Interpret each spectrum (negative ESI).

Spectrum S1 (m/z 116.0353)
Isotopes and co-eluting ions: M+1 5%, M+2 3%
intense, over 20% at m/z 72.045 [C3H6NO- loss of CO2]; 73.030 [C3H5O2- loss of HNCO]; 98.025 [C4H4NO2- loss of H2O]; 99.926.
moderate, 5 to 20% at m/z 59.014 [C2H3O2- loss of C2H3NO]; 70.030 [C3H4NO- loss of CH2O2]; 89.014; 99.009 [C4H3O3- loss of NH3]; 116.035 [C4H6NO3- (precursor)].
faint, up to 5% at m/z 88.040.
Interpretation: Ion formula C4H6NO3-; adduct and structure open. (p = 1.00). tR 95 s. CE 57.

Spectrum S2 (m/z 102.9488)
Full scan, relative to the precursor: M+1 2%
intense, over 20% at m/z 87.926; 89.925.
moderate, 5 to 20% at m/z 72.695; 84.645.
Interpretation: Likely inorganic or metal-containing ion. This scan alone may not settle the call. (p = 0.78). tR 96 s. CE 57.

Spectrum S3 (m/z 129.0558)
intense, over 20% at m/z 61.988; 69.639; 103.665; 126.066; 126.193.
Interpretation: Ion formula C6H9O3-; adduct and structure open. This scan alone may not settle the call. Some main peaks are unassigned, so the spectrum may be mixed. The spectrum may be mixed. tR 96 s. CE 57.

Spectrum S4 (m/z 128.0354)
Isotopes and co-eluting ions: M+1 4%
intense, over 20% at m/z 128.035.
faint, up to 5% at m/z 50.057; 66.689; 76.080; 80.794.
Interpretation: Tentative composition C5H6NO3-. This scan alone may not settle the call. tR 97 s. CE 57.

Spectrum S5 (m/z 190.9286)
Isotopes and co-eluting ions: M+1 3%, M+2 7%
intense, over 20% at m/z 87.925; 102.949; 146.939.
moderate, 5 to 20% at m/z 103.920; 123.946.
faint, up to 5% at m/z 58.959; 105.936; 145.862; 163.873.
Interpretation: Likely inorganic or metal-containing ion. (p = 0.80). tR 97 s. CE 57.

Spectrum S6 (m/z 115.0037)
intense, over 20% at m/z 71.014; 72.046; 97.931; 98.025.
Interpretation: Ion formula C4H3O4-; adduct and structure open. The spectrum may be mixed. tR 99 s. CE 57.

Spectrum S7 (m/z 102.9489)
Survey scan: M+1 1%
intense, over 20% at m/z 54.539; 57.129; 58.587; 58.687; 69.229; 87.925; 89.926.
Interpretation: Likely inorganic or metal-containing ion. This scan alone may not settle the call. (p = 0.78). tR 101 s. CE 57.

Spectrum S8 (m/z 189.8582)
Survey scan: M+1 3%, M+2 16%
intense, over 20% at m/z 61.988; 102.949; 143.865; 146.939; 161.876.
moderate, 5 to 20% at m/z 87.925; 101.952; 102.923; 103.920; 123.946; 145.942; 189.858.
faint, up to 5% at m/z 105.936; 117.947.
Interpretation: Likely inorganic or metal-containing ion. (p = 0.80). tR 101 s. CE 57.

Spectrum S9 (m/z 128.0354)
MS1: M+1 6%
intense, over 20% at m/z 128.035 [C5H6NO3- (precursor)].
moderate, 5 to 20% at m/z 55.801; 85.030 [C4H5O2- loss of HNCO].
Interpretation: Ion formula C5H6NO3-; adduct and structure open. This scan alone may not settle the call. (p = 0.98). tR 102 s. CE 57.

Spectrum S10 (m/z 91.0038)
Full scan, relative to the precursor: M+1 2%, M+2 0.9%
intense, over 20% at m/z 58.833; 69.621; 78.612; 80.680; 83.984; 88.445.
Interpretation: Tentative composition C2H3O4-. This scan alone may not settle the call. Some main peaks are unassigned, so the spectrum may be mixed. tR 102 s. CE 57.

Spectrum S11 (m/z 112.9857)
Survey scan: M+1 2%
intense, over 20% at m/z 68.996 [CF3- loss of CO2].
faint, up to 5% at m/z 112.986 [C2F3O2- (precursor)].
Interpretation: Likely Trifluoroacetic acid, O=C(O)C(F)(F)F (C2HF3O2, [M-H]-). Likely class: Carboxylic acids and derivatives. This scan alone may not settle the call. (p = 0.72). tR 102 s. CE 57.
Possible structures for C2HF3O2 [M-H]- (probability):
Trifluoroacetic acid, O=C(O)C(F)(F)F 0.72
not listed 0.28

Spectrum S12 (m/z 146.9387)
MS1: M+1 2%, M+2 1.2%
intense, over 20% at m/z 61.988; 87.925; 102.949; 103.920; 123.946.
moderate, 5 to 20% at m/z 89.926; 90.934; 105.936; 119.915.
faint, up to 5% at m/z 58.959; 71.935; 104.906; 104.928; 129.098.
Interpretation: Likely inorganic or metal-containing ion. (p = 0.80). tR 106 s. CE 57.

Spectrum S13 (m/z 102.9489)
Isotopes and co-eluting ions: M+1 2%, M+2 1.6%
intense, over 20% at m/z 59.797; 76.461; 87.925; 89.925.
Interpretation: Likely inorganic or metal-containing ion. This scan alone may not settle the call. (p = 0.78). tR 106 s. CE 57.

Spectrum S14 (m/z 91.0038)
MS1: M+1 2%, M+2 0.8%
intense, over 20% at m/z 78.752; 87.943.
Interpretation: Tentative composition C2H3O4-. This scan alone may not settle the call. Some main peaks are unassigned, so the spectrum may be mixed. tR 107 s. CE 57.

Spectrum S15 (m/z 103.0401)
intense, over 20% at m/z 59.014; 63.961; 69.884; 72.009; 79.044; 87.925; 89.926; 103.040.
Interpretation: Ion C4H7O3-, likely [M-H]- of C4H8O3; structure open. Some main peaks are unassigned, so the spectrum may be mixed. The spectrum may be mixed. tR 108 s. CE 57.

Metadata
Species named by the depositors: Eggerthella lenta
Mass spectrometer: Thermo Q Exactive HF hybrid Orbitrap
Sample: chromatography: HILIC; ACQUITY UPLC BEH Amide (150 x 2.1mm,1.7um); strain: c; sample: HR_c_TP4i_1; arg group: HR; material: Bacterial culture supernatant; time point: TP4
Study: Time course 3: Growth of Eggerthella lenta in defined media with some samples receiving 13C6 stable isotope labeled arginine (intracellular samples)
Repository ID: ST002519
